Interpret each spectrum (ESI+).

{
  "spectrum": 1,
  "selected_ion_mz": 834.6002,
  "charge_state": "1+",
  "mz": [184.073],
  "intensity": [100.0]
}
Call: Likely the lipid PC 40:6 (C48H84NO8P, [M+H]+).
Peak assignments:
  184.073: C5H15NO4P+

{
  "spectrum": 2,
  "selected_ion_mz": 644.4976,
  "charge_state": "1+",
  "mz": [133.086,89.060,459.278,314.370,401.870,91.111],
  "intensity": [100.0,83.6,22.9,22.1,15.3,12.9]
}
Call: Likely formula C32H66O11 ([M+NH4]+, ion C32H70NO11+).
Peak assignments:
  89.060: C4H9O2+
  133.086: C6H13O3+
  459.278: C20H43O11+
Candidates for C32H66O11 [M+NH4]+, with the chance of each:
  CCCCCCCCCCCCOCCOCCOCCOCCOCCOCCOCCOCCOCCOCCO (0.37)
  CC(C)CC(C)CC(CC(C)C)OCCOCCOCCOCCOCCOCCOCCOCCOCCOCCO (0.06)
  CCCCCCCCCCC(C)OCCOCCOCCOCCOCCOCCOCCOCCOCCOCCO (in silico) (0.04)
  other (0.53)

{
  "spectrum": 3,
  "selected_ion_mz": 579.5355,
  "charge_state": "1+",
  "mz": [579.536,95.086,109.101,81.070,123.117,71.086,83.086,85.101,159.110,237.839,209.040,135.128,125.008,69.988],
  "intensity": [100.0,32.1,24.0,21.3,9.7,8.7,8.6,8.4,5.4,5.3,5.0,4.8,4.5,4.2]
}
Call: Ion formula probably C37H71O4+.
Peak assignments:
  71.086: C5H11+
  81.070: C6H9+
  83.086: C6H11+
  85.101: C6H13+
  95.086: C7H11+
  109.101: C8H13+
  123.117: C9H15+
  579.536: precursor

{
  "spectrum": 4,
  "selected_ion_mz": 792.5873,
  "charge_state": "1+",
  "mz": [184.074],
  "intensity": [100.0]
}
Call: Likely formula C46H82NO7P ([M+H]+, ion C46H83NO7P+). Likely class: Glycerophospholipids. This scan alone may not settle the call.
Peak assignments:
  184.074: C5H15NO4P+

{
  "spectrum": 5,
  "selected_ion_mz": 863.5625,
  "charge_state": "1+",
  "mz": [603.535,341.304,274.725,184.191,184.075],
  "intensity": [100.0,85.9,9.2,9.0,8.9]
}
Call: Likely the lipid PI 36:2 (C45H83O13P, [M+H]+).
Peak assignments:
  341.304: C21H41O3+
  603.535: C39H71O4+

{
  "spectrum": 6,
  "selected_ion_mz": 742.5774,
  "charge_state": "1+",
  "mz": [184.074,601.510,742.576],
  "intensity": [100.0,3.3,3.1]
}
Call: Likely formula C42H80NO7P ([M+H]+, ion C42H81NO7P+). Likely class: Glycerophospholipids.
Peak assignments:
  184.074: C5H15NO4P+
  742.576: precursor

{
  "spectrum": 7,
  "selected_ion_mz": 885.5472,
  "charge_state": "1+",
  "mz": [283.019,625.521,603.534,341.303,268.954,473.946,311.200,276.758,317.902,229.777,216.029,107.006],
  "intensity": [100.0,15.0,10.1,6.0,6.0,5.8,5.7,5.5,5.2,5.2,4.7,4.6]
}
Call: Likely formula C45H83O13P ([M+Na]+, ion C45H83NaO13P+).
Peak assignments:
  283.019: C6H13NaO9P+
  311.200: C21H27O2+
  625.521: C41H69O4+

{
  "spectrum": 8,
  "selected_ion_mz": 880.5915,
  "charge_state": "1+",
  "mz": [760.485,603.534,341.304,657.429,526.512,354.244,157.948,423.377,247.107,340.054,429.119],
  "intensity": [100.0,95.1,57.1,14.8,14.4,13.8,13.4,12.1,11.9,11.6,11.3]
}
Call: Ion formula probably C45H87NO13P+. Likely class: Glycerophospholipids.
Peak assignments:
  341.304: C21H41O3+
  354.244: C23H32NO2+
  603.534: C39H71O4+

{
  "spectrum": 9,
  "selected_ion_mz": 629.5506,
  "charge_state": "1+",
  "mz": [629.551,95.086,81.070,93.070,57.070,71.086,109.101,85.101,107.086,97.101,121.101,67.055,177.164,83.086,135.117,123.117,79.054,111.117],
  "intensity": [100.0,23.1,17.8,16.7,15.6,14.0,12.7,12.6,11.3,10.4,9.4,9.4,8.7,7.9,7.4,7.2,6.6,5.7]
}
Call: Ion formula probably C41H73O4+.
Peak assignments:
  57.070: C4H9+
  67.055: C5H7+
  71.086: C5H11+
  79.054: C6H7+
  81.070: C6H9+
  83.086: C6H11+
  85.101: C6H13+
  93.070: C7H9+
  95.086: C7H11+
  97.101: C7H13+
  107.086: C8H11+
  109.101: C8H13+
  111.117: C8H15+
  121.101: C9H13+
  123.117: C9H15+
  135.117: C10H15+
  177.164: C13H21+
  629.551: precursor

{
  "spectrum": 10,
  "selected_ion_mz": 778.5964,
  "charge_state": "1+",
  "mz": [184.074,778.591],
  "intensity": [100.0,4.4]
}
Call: Likely the lipid PC 34:0;O (C42H85NO9P, [M]+).
Peak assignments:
  184.074: C5H15NO4P+
  778.591: precursor

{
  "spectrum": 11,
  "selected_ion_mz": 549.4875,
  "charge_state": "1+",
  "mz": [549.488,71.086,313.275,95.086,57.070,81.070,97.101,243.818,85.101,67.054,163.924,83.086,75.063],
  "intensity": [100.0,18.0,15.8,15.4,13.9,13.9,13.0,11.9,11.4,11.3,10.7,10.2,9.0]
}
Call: Likely formula C35H66O5 ([M+H-H2O]+, ion C35H65O4+). Likely class: Glycerolipids.
Peak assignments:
  57.070: C4H9+
  67.054: C5H7+
  71.086: C5H11+
  81.070: C6H9+
  83.086: C6H11+
  85.101: C6H13+
  95.086: C7H11+
  97.101: C7H13+
  313.275: C19H37O3+
  549.488: precursor

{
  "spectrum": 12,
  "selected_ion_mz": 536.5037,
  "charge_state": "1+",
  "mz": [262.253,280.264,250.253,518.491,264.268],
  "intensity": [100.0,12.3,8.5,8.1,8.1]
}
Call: Tentatively the lipid Cer 34:2;O2 (C34H65NO3, [M+H]+).
Peak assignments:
  250.253: C17H32N+
  262.253: C18H32N+
  264.268: C18H34N+
  280.264: C18H34NO+

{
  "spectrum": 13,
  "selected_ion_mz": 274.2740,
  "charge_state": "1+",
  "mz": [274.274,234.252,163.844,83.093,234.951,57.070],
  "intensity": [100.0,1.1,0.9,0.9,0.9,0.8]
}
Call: Ion formula probably C16H36NO2+.

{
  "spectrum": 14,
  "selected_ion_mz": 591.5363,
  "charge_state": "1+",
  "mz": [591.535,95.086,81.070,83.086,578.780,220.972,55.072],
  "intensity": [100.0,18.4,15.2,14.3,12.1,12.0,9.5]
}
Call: Ion formula probably C38H71O4+. Likely class: Glycerolipids.
Peak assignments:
  81.070: C6H9+
  83.086: C6H11+
  95.086: C7H11+
  591.535: precursor

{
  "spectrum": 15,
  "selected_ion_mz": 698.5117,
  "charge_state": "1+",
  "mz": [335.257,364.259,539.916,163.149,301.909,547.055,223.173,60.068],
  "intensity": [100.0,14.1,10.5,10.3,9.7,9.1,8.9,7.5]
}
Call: Ion formula probably C39H73NO7P+. Likely class: Glycerophospholipids.
Peak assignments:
  163.149: C12H19+
  335.257: C21H35O3+

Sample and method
Sample origin: Homo sapiens
MS platform: Thermo Q Exactive Orbitrap
Preparation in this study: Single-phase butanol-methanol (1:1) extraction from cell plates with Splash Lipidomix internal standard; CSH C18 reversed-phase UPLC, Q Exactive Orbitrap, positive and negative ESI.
This injection: extract: butanol-methanol (1:1); strain: LNCaP AI; material: LNCaP AI cells; method: positive polarity, reversed-phase C18; chromatography: Reversed phase; Acquity CSH C18 (100 x 2.1mm, 1.7um)
Title: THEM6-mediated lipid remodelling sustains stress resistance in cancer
